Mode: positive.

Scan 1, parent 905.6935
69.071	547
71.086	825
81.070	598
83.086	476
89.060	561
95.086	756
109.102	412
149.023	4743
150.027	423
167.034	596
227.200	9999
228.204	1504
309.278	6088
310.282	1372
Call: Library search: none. Formula: undetermined. By mass alone: 89.060 C4H9O2+, 81.070 C6H9+, 71.086 C5H11+, 69.071 C5H9+. Eluted at 51.2 min.

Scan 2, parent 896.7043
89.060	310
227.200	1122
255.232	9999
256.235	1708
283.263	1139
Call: Tentatively CCCCCCCCCCCCCCCC(=O)OCCOCCOCCOCCOCCOCCOCCOCCOCCOCCOC(=O)CCCCCCCCCCC or a related isomer (C48H94O13, [M+NH4]+). Likely class: Glycerolipids. Estimated probability 0.57. Eluted at 50.8 min.
Candidates for C48H94O13 [M+NH4]+, with the chance of each: 57% CCCCCCCCCCCCCCCC(=O)OCCOCCOCCOCCOCCOCCOCCOCCOCCOCCOC(=O)CCCCCCCCCCC | 43% something else
Assigned peaks: 227.200: C14H27O2+ | 255.232: C16H31O2+ | 283.263: C18H35O2+

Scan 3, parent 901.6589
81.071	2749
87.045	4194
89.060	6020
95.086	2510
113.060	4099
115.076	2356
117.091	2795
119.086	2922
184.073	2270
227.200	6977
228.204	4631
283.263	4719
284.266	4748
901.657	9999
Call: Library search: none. Formula: undetermined. By mass alone: 89.060 C4H9O2+, 87.045 C4H7O2+, 81.071 C6H9+. Eluted at 51.0 min.

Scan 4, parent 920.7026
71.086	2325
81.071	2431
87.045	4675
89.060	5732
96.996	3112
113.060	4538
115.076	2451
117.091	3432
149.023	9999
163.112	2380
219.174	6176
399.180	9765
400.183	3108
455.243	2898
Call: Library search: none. Formula: undetermined. By mass alone: 89.060 C4H9O2+, 87.045 C4H7O2+, 81.071 C6H9+, 71.086 C5H11+. Eluted at 50.7 min.

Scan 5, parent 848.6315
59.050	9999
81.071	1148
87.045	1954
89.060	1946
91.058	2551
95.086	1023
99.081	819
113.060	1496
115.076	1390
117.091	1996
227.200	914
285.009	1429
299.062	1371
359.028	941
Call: Ion C42H90NO15+, likely [M+NH4]+ of C42H86O15; structure open. Estimated probability 0.75. Eluted at 50.8 min.
Candidates for C42H86O15 [M+NH4]+, with the chance of each: 10% CC(O)COC(C)COC(C)COC(C)COC(C)COC(C)COC(C)COC(C)COC(C)COC(C)COC(C)COC(C)COC(C)COC(C)CO | 90% something else
Assigned peaks: 59.050: C3H7O+ | 81.071: C6H9+ | 87.045: C4H7O2+ | 89.060: C4H9O2+ | 95.086: C7H11+ | 99.081: C6H11O+ | 113.060: C6H9O2+ | 115.076: C6H11O2+ | 117.091: C6H13O2+ | 227.200: C14H27O2+ | 285.009: C7H9O12+

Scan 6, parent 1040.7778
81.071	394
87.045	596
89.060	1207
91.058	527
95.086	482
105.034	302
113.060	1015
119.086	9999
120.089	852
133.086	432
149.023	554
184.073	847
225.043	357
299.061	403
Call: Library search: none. Formula: undetermined. By mass alone: 89.060 C4H9O2+, 87.045 C4H7O2+. Eluted at 51.0 min.

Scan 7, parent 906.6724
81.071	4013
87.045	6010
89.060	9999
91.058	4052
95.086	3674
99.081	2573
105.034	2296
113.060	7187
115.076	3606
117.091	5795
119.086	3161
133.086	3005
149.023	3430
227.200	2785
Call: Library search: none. Formula: undetermined. By mass alone: 89.060 C4H9O2+, 87.045 C4H7O2+, 81.071 C6H9+. Eluted at 50.8 min.

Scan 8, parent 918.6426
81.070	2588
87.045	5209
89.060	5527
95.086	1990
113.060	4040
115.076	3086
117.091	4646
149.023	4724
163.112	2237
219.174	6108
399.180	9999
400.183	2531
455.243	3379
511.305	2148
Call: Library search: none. Formula: undetermined. By mass alone: 89.060 C4H9O2+, 87.045 C4H7O2+, 81.070 C6H9+. Eluted at 50.7 min.

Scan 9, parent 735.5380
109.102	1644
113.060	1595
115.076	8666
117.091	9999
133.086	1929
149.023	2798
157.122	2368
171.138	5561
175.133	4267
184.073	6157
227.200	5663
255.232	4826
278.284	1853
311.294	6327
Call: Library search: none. Tentative formulas, best first: C43H75O9+ (93% of fragment height). Eluted at 50.8 min.

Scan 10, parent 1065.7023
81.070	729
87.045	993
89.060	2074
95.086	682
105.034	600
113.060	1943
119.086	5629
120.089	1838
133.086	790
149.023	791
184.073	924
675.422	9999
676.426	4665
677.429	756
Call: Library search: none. Formula: undetermined. By mass alone: 89.060 C4H9O2+, 87.045 C4H7O2+, 81.070 C6H9+. Eluted at 50.8 min.

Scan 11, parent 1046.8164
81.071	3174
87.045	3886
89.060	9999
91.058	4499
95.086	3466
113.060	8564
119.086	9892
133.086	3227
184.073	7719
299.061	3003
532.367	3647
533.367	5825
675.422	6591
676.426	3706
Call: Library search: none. Formula: undetermined. By mass alone: 89.060 C4H9O2+, 87.045 C4H7O2+, 81.071 C6H9+. Eluted at 51.1 min.

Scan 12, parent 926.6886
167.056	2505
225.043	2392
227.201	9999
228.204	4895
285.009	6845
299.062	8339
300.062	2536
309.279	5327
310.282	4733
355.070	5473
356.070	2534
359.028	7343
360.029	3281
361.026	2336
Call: Likely siloxane background ion. Estimated probability 0.95. Eluted at 51.0 min.

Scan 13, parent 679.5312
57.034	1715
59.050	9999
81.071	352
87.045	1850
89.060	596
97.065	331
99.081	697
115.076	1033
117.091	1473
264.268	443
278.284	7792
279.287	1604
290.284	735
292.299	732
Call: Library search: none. Formula: undetermined. By mass alone: 89.060 C4H9O2+, 87.045 C4H7O2+, 59.050 C3H7O+, 57.034 C3H5O+. Eluted at 50.7 min.

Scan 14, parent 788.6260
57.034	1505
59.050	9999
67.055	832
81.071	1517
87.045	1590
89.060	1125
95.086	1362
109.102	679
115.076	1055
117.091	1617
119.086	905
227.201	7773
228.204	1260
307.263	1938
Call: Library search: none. Formula: undetermined. By mass alone: 89.060 C4H9O2+, 87.045 C4H7O2+, 81.071 C6H9+, 67.055 C5H7+, 59.050 C3H7O+, 57.034 C3H5O+. Eluted at 50.7 min.

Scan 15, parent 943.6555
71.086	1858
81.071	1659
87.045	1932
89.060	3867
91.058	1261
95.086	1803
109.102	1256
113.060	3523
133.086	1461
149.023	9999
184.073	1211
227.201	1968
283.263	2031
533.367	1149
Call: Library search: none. Formula: undetermined. By mass alone: 89.060 C4H9O2+, 87.045 C4H7O2+, 81.071 C6H9+, 71.086 C5H11+. Eluted at 51.2 min.

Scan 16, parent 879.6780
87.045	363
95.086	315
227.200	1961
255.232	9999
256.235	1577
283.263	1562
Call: Best ion formula, uncertain: C48H95O13+. This ion alone may not settle the call. Estimated probability 0.75. Eluted at 50.9 min.
Assigned peaks: 227.200: C14H27O2+ | 255.232: C16H31O2+ | 283.263: C18H35O2+

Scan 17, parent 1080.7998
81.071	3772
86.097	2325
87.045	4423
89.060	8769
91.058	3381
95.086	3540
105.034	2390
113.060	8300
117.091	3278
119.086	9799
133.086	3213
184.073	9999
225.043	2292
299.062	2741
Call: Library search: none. Formula: undetermined. By mass alone: 89.060 C4H9O2+, 87.045 C4H7O2+, 86.097 C5H12N+, 81.071 C6H9+. Eluted at 51.1 min.

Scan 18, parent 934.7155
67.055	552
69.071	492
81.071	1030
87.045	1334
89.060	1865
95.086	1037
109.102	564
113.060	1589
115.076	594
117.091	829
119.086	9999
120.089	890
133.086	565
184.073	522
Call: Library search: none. Formula: undetermined. By mass alone: 89.060 C4H9O2+, 87.045 C4H7O2+, 81.071 C6H9+, 67.055 C5H7+. Eluted at 50.9 min.

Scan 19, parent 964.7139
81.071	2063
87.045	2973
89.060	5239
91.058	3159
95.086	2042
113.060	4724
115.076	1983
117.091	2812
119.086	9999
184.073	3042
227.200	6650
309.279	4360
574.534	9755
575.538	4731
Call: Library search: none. Formula: undetermined. By mass alone: 89.060 C4H9O2+, 87.045 C4H7O2+, 81.071 C6H9+. Eluted at 51.1 min.

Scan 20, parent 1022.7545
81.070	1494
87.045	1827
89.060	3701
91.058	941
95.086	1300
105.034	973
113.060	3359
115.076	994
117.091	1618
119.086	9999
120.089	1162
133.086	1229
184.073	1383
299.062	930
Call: Best ion formula, uncertain: C51H108NO18+. The call may need more than this one scan. Estimated probability 0.56. Eluted at 51.2 min.
Assigned peaks: 81.070: C6H9+ | 87.045: C4H7O2+ | 89.060: C4H9O2+ | 95.086: C7H11+ | 105.034: C7H5O+ | 113.060: C6H9O2+ | 115.076: C6H11O2+ | 117.091: C6H13O2+ | 119.086: C9H11+

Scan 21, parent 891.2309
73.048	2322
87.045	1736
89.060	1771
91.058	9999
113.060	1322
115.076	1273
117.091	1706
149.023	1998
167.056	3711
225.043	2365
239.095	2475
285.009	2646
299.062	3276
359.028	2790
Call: Likely siloxane background ion. Estimated probability 0.95. Eluted at 50.9 min.

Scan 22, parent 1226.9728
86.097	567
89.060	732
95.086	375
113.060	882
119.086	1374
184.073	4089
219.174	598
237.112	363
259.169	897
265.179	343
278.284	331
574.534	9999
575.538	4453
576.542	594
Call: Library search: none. Formula: undetermined. By mass alone: 89.060 C4H9O2+, 86.097 C5H12N+. Eluted at 51.1 min.

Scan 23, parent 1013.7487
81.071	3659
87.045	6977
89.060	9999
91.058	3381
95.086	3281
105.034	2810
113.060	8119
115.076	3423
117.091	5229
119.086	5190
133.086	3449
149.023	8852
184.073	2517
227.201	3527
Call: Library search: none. Formula: undetermined. By mass alone: 89.060 C4H9O2+, 87.045 C4H7O2+, 81.071 C6H9+. Eluted at 50.8 min.

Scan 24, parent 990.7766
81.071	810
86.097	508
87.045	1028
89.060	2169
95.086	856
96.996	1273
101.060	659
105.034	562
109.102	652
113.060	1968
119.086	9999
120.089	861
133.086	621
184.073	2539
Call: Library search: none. Formula: undetermined. By mass alone: 89.060 C4H9O2+, 87.045 C4H7O2+, 86.097 C5H12N+, 81.071 C6H9+. Eluted at 51.2 min.

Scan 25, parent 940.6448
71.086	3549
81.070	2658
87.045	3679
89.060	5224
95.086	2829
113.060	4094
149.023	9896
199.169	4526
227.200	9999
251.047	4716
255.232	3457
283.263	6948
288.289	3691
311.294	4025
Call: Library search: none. Formula: undetermined. By mass alone: 89.060 C4H9O2+, 87.045 C4H7O2+, 81.070 C6H9+, 71.086 C5H11+. Eluted at 51.2 min.

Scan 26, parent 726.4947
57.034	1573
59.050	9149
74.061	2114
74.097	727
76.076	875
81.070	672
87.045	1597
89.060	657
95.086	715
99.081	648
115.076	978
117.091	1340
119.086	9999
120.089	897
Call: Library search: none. Tentative formulas, best first: C43H68NO8+ (96% of fragment height). By mass alone: 89.060 C4H9O2+, 87.045 C4H7O2+, 81.070 C6H9+, 76.076 C3H10NO+, 74.097 C4H12N+, 74.061 C3H8NO+, 59.050 C3H7O+, 57.034 C3H5O+. Eluted at 51.0 min.

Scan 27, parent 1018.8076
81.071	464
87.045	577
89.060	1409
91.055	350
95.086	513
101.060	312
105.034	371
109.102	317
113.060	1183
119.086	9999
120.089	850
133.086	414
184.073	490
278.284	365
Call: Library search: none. Formula: undetermined. By mass alone: 89.060 C4H9O2+, 87.045 C4H7O2+. Eluted at 50.9 min.

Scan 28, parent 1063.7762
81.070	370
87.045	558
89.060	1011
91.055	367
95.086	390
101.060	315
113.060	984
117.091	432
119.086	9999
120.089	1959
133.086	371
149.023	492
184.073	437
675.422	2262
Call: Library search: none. Formula: undetermined. By mass alone: 89.060 C4H9O2+, 87.045 C4H7O2+. Eluted at 50.7 min.

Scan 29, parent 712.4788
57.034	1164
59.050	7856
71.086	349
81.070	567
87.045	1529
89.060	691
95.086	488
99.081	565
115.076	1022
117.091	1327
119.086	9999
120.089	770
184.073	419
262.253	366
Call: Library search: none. Tentative formulas, best first: C42H66NO8+ (96% of fragment height). By mass alone: 89.060 C4H9O2+, 87.045 C4H7O2+, 81.070 C6H9+, 59.050 C3H7O+, 57.034 C3H5O+. Eluted at 51.1 min.

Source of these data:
Organism or sample type: Theonella swinhoei
Acquired on: Q Exactive
Strain: yellow chemotype
Dataset: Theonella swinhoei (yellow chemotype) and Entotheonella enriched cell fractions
